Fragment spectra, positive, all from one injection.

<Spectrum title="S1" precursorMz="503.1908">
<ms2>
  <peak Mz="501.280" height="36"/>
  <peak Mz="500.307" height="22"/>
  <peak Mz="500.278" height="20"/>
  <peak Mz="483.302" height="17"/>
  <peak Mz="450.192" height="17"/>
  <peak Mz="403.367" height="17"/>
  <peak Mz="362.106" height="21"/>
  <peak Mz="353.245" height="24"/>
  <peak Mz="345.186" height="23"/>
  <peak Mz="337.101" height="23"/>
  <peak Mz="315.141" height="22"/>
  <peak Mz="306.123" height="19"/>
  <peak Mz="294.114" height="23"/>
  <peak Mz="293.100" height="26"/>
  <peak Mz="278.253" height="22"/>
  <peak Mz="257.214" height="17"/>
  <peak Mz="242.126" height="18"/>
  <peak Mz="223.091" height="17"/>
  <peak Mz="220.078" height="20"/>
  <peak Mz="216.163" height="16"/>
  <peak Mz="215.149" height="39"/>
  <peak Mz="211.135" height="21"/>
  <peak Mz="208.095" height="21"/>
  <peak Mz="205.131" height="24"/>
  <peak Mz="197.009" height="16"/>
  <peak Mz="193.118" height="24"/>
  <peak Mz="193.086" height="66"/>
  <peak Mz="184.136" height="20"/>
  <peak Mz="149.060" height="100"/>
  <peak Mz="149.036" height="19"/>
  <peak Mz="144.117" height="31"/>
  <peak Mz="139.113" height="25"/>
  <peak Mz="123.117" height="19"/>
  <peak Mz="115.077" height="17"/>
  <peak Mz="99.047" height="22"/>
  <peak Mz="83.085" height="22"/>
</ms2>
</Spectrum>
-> Composition C26H31O10+; not identified further. A better scan would help confirm this. Observed at 337 s.

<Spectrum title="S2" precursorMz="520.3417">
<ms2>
  <peak Mz="520.344" height="100" label="C26H51NO7P+ precursor"/>
  <peak Mz="502.319" height="10"/>
  <peak Mz="373.049" height="5"/>
  <peak Mz="367.157" height="5"/>
  <peak Mz="342.194" height="5"/>
  <peak Mz="331.181" height="7"/>
  <peak Mz="314.174" height="5" label="C12H29NO6P+"/>
  <peak Mz="309.185" height="5" label="C14H30O5P+"/>
  <peak Mz="301.206" height="5"/>
  <peak Mz="279.140" height="5" label="C19H19O2+"/>
  <peak Mz="256.121" height="5"/>
  <peak Mz="249.130" height="6" label="C18H17O+"/>
  <peak Mz="247.179" height="7"/>
  <peak Mz="241.121" height="7"/>
  <peak Mz="234.083" height="6"/>
  <peak Mz="233.077" height="7" label="C6H18O7P+"/>
  <peak Mz="227.117" height="5"/>
  <peak Mz="217.176" height="5"/>
  <peak Mz="210.136" height="5"/>
  <peak Mz="193.092" height="6"/>
  <peak Mz="185.077" height="9"/>
  <peak Mz="184.078" height="93" label="C12H10NO+"/>
  <peak Mz="184.025" height="5"/>
  <peak Mz="167.111" height="5"/>
  <peak Mz="165.172" height="5"/>
  <peak Mz="163.075" height="5" label="C10H11O2+"/>
  <peak Mz="157.107" height="6"/>
  <peak Mz="149.062" height="15"/>
  <peak Mz="149.018" height="5"/>
  <peak Mz="146.997" height="7"/>
  <peak Mz="111.085" height="6"/>
  <peak Mz="105.030" height="6"/>
  <peak Mz="104.107" height="22" label="C5H14NO+"/>
  <peak Mz="104.090" height="12"/>
  <peak Mz="98.985" height="5" label="H4O4P+"/>
  <peak Mz="85.064" height="9" label="C5H9O+"/>
</ms2>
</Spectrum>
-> A weak lead: LPC 18:2, C26H50NO7P, [M+H]+. Observed at 338 s.

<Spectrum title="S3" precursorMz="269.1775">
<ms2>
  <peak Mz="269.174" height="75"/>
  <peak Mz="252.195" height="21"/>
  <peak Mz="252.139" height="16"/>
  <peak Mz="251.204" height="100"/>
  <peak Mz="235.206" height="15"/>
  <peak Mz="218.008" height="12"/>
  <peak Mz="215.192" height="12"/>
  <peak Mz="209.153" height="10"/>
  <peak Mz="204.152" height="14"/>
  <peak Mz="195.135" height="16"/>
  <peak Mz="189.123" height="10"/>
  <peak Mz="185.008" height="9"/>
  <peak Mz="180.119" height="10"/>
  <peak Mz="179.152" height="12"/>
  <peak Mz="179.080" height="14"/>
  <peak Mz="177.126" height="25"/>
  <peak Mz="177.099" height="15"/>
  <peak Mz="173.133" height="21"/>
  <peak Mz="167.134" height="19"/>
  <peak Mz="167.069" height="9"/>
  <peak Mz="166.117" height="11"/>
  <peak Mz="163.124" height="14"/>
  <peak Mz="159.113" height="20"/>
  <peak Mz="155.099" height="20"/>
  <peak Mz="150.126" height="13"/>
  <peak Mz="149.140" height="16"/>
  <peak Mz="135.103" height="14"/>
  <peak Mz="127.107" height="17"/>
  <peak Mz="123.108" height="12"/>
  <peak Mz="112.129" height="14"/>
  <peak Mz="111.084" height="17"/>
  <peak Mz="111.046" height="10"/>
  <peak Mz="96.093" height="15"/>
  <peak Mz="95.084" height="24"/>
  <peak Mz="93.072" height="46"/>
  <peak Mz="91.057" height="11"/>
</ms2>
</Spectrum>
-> Fragments with one fitting formula: 149.140 C5H17N4O+. Observed at 339 s.

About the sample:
Sample origin: Homo sapiens
MS platform: maXis
Study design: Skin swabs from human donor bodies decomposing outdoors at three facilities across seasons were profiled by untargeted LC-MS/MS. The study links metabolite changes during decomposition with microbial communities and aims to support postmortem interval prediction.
Sample: method: reverse phase C18, positive ESI, maXis II; treatment: decomposition of donor body outdoors; clinical group: deceased; extract: 80% methanol; material: skin swab
Project: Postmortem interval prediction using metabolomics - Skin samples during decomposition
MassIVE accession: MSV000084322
